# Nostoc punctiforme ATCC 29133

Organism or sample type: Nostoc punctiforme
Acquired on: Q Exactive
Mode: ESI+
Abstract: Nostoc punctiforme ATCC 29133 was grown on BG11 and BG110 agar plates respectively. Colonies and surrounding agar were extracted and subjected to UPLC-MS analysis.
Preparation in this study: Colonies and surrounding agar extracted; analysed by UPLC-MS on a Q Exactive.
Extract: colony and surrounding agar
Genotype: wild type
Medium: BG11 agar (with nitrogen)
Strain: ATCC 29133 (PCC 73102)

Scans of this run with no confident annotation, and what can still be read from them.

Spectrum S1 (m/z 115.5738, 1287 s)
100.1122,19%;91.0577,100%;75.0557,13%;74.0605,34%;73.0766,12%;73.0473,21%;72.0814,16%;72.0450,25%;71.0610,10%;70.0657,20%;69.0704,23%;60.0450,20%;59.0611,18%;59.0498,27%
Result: No annotation.

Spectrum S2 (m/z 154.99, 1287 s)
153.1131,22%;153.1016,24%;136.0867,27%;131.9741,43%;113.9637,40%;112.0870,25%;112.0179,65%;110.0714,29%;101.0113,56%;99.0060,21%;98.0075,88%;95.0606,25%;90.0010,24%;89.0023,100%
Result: Unknown.

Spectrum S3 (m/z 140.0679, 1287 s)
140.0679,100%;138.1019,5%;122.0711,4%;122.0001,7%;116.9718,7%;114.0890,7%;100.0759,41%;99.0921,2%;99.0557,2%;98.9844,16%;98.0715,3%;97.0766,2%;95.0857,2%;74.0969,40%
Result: By mass alone: 100.0759 C5H10NO+, 99.0557 C4H7N2O+, 98.0715 C4H8N3+.

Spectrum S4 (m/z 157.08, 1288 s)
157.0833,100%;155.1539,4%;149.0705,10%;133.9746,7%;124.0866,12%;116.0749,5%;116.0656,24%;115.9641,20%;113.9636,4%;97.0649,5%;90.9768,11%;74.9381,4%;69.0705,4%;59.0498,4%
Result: Reads as inorganic or metal-containing ion. A better scan would help confirm this. Estimated probability 0.78.

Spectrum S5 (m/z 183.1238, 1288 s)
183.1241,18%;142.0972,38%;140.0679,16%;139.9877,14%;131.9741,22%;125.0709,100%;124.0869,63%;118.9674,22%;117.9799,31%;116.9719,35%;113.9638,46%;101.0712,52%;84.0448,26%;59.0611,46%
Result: By mass alone: 125.0709 C6H9N2O+, 124.0869 C6H10N3+, 101.0712 C4H9N2O+, 84.0448 C4H6NO+, 59.0611 C2H7N2+. Possible markers: 84.0448 (glutamate or glutamine fragment).

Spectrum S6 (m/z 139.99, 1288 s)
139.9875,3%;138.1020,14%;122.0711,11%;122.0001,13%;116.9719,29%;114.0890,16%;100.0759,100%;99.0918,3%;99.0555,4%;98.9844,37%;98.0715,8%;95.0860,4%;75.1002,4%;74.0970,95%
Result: Unassigned.

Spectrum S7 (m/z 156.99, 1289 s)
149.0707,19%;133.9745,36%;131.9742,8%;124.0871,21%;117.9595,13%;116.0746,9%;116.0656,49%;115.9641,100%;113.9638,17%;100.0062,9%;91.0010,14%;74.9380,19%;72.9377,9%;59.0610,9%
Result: Reads as inorganic or metal-containing ion. A better scan would help confirm this. Estimated probability 0.78.

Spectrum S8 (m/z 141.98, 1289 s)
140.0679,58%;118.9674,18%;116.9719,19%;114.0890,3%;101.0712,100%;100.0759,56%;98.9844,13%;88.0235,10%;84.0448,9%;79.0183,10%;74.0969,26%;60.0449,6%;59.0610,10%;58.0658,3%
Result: By mass alone: 79.0183 C5H3O+.

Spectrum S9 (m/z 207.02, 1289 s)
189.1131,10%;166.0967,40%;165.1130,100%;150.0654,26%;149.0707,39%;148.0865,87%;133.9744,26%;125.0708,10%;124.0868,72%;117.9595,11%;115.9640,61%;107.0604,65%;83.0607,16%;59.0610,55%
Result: By mass alone: 59.0610 C2H7N2+.

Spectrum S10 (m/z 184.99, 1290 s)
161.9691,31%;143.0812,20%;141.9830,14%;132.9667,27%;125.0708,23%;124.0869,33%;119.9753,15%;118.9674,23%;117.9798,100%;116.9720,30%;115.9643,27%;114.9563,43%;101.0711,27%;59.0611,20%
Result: Reads as inorganic or metal-containing ion. Estimated probability 0.80.

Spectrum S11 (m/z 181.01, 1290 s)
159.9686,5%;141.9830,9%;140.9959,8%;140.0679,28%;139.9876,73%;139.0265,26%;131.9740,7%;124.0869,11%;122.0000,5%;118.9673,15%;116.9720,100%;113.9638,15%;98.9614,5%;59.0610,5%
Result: Reads as inorganic or metal-containing ion. A better scan would help confirm this. Estimated probability 0.78.

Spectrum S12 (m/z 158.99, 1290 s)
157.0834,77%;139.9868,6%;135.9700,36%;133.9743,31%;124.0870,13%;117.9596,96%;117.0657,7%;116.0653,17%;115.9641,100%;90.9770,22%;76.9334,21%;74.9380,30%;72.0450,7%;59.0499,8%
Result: Reads as inorganic or metal-containing ion. Estimated probability 0.80.

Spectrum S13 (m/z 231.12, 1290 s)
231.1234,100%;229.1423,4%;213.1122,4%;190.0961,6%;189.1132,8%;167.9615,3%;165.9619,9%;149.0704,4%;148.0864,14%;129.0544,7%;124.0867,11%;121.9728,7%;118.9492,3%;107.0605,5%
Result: By mass alone: 124.0867 C6H10N3+, 107.0605 C6H7N2+.

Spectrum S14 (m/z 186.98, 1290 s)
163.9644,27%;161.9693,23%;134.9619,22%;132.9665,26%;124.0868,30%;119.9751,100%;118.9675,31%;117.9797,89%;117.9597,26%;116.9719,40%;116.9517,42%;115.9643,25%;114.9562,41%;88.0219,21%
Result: Reads as inorganic or metal-containing ion. Estimated probability 0.80.

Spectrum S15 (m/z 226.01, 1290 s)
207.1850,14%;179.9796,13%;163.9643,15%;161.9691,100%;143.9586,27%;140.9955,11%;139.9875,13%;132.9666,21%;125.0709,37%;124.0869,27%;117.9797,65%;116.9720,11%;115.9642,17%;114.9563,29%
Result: Reads as inorganic or metal-containing ion. Estimated probability 0.80.

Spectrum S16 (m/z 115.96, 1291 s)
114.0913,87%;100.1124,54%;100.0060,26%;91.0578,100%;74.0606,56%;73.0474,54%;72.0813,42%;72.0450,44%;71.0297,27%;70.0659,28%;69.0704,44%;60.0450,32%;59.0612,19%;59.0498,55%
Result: Unknown.

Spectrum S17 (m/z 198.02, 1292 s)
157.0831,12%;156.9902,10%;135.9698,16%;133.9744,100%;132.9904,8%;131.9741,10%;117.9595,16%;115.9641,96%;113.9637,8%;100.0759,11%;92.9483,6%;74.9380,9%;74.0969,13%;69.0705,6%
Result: Reads as inorganic or metal-containing ion. Estimated probability 0.80.

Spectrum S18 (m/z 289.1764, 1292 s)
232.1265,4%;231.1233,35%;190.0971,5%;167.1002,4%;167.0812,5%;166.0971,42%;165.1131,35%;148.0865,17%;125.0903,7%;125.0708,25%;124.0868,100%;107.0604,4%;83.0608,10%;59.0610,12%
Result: By mass alone: 125.0708 C6H9N2O+, 124.0868 C6H10N3+, 83.0608 C4H7N2+, 59.0610 C2H7N2+.

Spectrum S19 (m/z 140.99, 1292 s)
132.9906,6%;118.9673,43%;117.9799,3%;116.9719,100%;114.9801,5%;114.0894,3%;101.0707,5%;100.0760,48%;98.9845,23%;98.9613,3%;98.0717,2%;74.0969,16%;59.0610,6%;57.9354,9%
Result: Reads as inorganic or metal-containing ion. Estimated probability 0.80.

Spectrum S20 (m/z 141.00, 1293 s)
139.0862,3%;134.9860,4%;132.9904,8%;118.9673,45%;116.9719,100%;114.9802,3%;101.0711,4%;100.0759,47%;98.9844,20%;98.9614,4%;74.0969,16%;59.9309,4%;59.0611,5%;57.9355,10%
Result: Unassigned.

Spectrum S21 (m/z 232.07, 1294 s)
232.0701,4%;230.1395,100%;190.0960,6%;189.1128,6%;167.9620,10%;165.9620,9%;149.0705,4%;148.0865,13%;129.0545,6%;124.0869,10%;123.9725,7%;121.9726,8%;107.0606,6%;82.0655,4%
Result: By mass alone: 124.0869 C6H10N3+, 107.0606 C6H7N2+.

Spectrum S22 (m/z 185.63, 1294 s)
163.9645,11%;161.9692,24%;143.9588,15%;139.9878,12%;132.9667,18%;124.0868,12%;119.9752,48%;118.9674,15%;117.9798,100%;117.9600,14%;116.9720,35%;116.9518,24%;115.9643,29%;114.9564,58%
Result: Reads as inorganic or metal-containing ion. Estimated probability 0.80.

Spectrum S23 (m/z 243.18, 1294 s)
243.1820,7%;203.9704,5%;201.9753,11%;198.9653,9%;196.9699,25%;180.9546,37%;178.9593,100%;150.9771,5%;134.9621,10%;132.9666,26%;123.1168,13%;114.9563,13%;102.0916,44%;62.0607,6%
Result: By mass alone: 102.0916 C5H12NO+, 62.0607 C2H8NO+.

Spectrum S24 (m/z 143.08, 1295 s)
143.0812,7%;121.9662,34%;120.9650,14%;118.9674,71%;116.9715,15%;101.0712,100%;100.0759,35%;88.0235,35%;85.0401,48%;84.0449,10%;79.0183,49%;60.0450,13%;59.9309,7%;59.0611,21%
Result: By mass alone: 101.0712 C4H9N2O+, 100.0759 C5H10NO+, 85.0401 C3H5N2O+, 84.0449 C4H6NO+, 60.0450 C2H6NO+, 59.0611 C2H7N2+.

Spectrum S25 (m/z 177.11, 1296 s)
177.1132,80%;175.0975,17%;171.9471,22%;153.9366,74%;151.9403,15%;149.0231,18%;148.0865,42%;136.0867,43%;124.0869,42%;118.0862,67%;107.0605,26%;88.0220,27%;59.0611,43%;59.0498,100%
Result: By mass alone: 124.0869 C6H10N3+, 118.0862 C5H12NO2+, 59.0611 C2H7N2+.

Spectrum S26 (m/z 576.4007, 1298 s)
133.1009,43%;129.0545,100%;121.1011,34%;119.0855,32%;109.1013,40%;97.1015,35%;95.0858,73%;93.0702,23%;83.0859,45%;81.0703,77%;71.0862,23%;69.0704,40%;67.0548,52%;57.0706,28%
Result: By mass alone: 121.1011 C9H13+, 119.0855 C9H11+, 109.1013 C8H13+, 97.1015 C7H13+, 95.0858 C7H11+, 93.0702 C7H9+, 83.0859 C6H11+, 81.0703 C6H9+, 71.0862 C5H11+, 69.0704 C5H9+, 67.0548 C5H7+, 57.0706 C4H9+.

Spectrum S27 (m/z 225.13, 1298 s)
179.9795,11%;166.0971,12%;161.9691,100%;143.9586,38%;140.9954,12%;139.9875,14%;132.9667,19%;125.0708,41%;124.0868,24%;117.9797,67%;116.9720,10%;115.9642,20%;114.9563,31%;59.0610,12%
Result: No confident match or formula.

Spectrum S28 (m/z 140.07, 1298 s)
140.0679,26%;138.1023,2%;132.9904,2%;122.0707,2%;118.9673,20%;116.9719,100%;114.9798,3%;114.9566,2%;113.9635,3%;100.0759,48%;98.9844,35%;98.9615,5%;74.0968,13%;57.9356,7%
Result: By mass alone: 100.0759 C5H10NO+, 74.0968 C4H12N+.

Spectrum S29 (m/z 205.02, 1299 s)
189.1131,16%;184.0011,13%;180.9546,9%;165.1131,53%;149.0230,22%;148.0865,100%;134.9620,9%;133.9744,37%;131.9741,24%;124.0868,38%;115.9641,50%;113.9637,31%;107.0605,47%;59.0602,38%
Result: No annotation.
